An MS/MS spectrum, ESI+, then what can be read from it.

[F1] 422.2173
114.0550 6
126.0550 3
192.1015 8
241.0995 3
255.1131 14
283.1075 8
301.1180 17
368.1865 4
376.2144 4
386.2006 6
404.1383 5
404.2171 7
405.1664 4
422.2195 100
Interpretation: Tentative composition C22H32NO7+. RT 228 s.

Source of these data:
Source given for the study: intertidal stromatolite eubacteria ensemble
MS platform: Q Exactive
Study design: Dissolved organic matter in water from an intertidal stromatolite barrage pool was profiled at ten flagged sites over two days. The data pair with extracts of stromatolite substrate cores from the same site. Site S9 is marine water.
Material: pool water (dissolved organic matter)
Site: S9
Setting: marine water
Method: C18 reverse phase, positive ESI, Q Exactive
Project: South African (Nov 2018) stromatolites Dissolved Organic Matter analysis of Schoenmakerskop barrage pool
